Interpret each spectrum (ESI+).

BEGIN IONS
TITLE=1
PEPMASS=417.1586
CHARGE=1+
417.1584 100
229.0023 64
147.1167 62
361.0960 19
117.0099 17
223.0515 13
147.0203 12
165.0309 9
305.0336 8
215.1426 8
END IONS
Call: Tentatively CC(C)(C)c1ccc(OP2OCC3(COP(O)OC3)CO2)c(C(C)(C)C)c1 or a related isomer (C19H30O6P2, [M+H]+). Confidence 0.51. Retention 849 s.
Candidates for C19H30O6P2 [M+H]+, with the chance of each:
CC(C)(C)c1ccc(OP2OCC3(COP(O)OC3)CO2)c(C(C)(C)C)c1, p=0.35
something else, p=0.65
Peaks:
417.1584 C19H31O6P2+ precursor
361.0960 C15H23O6P2+
305.0336 C11H15O6P2+
229.0023 C5H11O6P2+
223.0515 C11H12O3P+
215.1426 C15H19O+
147.1167 C11H15+
147.0203 C5H8O3P+

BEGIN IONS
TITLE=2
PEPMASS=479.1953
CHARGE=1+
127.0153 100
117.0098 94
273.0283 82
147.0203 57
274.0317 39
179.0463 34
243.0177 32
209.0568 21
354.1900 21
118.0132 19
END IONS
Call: Likely formula C21H36O8P2 ([M+H]+, ion C21H37O8P2+). This scan alone may not settle the call. Confidence 0.75. Retention 911 s.
Candidates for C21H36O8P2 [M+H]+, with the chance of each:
COP(=O)(OC)OCC1(CO)COP(Oc2ccc(C(C)(C)C)cc2C(C)(C)C)OC1 (in silico), p=0.10
something else, p=0.90
Peaks:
273.0283 C7H15O7P2+
243.0177 C6H13O6P2+
209.0568 C7H14O5P+
179.0463 C6H12O4P+
147.0203 C5H8O3P+
127.0153 C2H8O4P+

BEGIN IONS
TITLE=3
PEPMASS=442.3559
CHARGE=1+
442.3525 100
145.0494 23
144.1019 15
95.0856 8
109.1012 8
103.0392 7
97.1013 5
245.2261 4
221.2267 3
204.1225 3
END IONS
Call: Small ions: 144.1019 C7H14NO2+, 109.1012 C8H13+, 103.0392 C4H7O3+, 97.1013 C7H13+, 95.0856 C7H11+. Retention 926 s.

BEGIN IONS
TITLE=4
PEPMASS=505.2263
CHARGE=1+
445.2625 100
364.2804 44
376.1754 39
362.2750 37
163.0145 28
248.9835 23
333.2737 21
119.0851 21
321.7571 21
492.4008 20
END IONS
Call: Small ions: 119.0851 C9H11+. Retention 931 s.

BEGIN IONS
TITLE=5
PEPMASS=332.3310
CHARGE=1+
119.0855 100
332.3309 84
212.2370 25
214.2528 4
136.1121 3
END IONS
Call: Tentatively dodecyl-[(4-ethylphenyl)methyl]-dimethylazanium, CCCCCCCCCCCC[N+](C)(C)Cc1ccc(CC)cc1 or a related isomer (C23H42N, [M]+). Likely class: Benzene and substituted derivatives. Confidence 0.52. Retention 941 s.
Candidates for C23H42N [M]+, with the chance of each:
dodecyl-[(4-ethylphenyl)methyl]-dimethylazanium, CCCCCCCCCCCC[N+](C)(C)Cc1ccc(CC)cc1, p=0.42
something else, p=0.58
Peaks:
332.3309 C23H42N+ precursor
212.2370 C14H30N+
119.0855 C9H11+

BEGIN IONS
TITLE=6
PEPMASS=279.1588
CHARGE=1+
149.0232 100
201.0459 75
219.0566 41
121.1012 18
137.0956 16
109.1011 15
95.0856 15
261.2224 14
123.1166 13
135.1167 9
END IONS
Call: Likely formula C16H22O4 ([M+H]+, ion C16H23O4+). Confidence 0.97. Retention 961 s.
Candidates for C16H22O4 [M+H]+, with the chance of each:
Dibutyl phthalate, CCCCOC(=O)c1ccccc1C(=O)OCCCC, p=0.30
Diisobutyl phthalate, CC(C)COC(=O)c1ccccc1C(=O)OCC(C)C, p=0.07
something else, p=0.63
Peaks:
149.0232 C8H5O3+
137.0956 C9H13O+
135.1167 C10H15+
123.1166 C9H15+
121.1012 C9H13+
109.1011 C8H13+
95.0856 C7H11+

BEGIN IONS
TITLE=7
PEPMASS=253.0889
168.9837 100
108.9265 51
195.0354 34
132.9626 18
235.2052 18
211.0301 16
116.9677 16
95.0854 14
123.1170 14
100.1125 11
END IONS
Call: Small ions: 123.1170 C9H15+, 95.0854 C7H11+. Retention 964 s.

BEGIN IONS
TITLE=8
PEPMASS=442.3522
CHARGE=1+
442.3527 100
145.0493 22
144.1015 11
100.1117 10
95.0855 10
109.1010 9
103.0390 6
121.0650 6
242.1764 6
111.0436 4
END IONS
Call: Tentative composition C25H48NO5+. Confidence 0.56. Retention 987 s.
Peaks:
442.3527 C25H48NO5+ precursor
145.0493 C6H9O4+
144.1015 C7H14NO2+
121.0650 C8H9O+
111.0436 C6H7O2+
109.1010 C8H13+
103.0390 C4H7O3+
100.1117 C6H14N+
95.0855 C7H11+

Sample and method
Species: Mus musculus
Acquired on: LTQ Orbitrap Velos Pro
Study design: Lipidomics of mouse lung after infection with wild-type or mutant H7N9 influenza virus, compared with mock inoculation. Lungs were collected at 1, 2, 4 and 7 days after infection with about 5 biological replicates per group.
Time: 7 days
Method: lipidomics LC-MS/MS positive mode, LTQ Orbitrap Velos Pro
Treatment: mock inoculation (PBS)
Material: lung
Dataset: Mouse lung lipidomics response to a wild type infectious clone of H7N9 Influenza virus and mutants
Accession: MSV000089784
